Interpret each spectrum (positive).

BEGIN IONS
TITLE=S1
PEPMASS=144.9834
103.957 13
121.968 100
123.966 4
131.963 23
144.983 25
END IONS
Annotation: Likely chromium adduct ion: CrC2H7NO3+. A better scan would help confirm this. RT = 5.4 min

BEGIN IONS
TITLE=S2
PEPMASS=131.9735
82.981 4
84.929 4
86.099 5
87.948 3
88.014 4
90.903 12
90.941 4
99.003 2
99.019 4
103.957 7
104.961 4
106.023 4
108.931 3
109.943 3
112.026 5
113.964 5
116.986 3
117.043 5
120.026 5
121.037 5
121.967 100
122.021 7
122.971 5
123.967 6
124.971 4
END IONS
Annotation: Reads as inorganic or metal-containing ion. RT = 5.4 min

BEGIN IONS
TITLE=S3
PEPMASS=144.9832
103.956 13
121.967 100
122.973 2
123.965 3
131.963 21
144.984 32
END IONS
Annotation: Likely chromium adduct ion: CrC2H7NO3+. A better scan would help confirm this. RT = 5.4 min

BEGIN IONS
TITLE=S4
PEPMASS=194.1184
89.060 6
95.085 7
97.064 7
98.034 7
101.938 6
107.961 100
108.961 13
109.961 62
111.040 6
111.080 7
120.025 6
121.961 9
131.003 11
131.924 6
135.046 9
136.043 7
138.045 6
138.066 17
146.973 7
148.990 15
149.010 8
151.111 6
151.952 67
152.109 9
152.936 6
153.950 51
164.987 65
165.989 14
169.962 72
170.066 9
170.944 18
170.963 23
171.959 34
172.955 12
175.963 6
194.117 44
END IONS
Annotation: Reads as inorganic or metal-containing ion. RT = 5.5 min

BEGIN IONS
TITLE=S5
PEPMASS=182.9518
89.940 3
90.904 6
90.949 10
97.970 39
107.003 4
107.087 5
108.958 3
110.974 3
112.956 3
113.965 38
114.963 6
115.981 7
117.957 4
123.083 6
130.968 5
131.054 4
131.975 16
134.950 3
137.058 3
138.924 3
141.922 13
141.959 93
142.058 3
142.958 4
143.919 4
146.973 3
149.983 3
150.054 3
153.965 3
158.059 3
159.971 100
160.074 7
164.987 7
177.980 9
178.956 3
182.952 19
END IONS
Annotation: Reads as inorganic or metal-containing ion. RT = 5.5 min

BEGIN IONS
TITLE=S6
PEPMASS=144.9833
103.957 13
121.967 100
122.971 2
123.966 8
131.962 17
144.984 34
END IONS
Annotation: Likely chromium adduct ion: CrC2H7NO3+. A better scan would help confirm this. RT = 5.5 min

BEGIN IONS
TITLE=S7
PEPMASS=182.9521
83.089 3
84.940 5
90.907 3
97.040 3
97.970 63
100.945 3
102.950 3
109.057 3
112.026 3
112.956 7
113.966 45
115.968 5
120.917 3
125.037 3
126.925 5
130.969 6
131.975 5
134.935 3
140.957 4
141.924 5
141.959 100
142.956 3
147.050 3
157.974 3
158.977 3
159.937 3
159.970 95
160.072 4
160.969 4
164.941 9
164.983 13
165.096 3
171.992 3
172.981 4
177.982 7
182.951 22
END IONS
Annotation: Reads as inorganic or metal-containing ion. RT = 5.5 min

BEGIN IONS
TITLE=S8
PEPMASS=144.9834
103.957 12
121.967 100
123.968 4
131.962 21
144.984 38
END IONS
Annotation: Likely chromium adduct ion: CrC2H7NO3+. A better scan would help confirm this. RT = 5.5 min

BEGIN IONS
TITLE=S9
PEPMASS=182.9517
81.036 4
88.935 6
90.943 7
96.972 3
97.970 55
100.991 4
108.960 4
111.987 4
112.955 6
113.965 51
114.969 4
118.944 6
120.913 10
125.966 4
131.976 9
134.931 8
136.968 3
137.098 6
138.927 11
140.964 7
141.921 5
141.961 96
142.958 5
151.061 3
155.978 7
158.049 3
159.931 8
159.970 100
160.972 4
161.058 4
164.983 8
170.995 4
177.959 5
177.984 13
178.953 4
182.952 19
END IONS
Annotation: Reads as inorganic or metal-containing ion. RT = 5.5 min

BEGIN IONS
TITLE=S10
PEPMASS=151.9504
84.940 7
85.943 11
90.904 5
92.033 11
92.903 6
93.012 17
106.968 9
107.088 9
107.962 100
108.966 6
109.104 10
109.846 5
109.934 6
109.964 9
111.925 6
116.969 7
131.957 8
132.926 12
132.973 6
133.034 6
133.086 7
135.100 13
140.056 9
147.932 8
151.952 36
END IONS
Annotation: Reads as inorganic or metal-containing ion. RT = 5.5 min

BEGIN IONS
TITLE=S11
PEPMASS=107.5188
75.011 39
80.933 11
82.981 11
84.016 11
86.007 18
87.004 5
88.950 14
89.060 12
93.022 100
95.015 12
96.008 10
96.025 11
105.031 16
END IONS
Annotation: Formula: undetermined. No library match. RT = 5.5 min

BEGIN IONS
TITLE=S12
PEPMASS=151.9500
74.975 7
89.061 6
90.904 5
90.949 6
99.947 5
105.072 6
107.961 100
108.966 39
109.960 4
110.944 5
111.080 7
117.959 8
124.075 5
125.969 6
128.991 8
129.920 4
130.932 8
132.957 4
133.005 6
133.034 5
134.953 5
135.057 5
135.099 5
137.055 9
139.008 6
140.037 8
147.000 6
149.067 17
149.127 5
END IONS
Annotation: Precursor loses CO2 to 107.961. Formula: undetermined. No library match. RT = 5.5 min

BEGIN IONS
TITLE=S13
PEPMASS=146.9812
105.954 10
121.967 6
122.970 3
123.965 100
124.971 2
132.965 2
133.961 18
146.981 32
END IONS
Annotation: Reads as inorganic or metal-containing ion. RT = 5.5 min

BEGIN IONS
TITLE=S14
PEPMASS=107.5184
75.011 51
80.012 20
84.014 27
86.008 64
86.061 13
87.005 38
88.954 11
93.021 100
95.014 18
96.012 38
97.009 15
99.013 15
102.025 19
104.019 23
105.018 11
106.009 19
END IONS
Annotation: Formula: undetermined. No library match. RT = 5.5 min

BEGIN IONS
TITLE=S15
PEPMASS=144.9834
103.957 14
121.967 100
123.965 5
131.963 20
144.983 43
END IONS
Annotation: Likely chromium adduct ion: CrC2H7NO3+. A better scan would help confirm this. RT = 5.6 min

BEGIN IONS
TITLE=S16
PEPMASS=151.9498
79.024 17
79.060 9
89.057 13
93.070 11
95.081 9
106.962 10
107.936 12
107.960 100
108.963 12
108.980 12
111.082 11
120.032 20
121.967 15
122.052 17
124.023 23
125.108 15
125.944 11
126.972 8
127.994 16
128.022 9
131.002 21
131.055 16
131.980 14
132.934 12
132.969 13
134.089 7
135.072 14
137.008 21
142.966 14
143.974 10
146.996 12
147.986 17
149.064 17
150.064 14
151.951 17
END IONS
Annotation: Precursor loses CO2 to 107.960. Formula: undetermined. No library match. RT = 5.6 min

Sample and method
Mass spectrometer: maXis 4G
Study design: Plasma from portal vein and peripheral blood of germ-free and specific-pathogen-free mice was profiled to see how the gut microbiota shapes circulating metabolites such as bile acids. Each sample was run undiluted and at 10x dilution.
Run type: blank
Data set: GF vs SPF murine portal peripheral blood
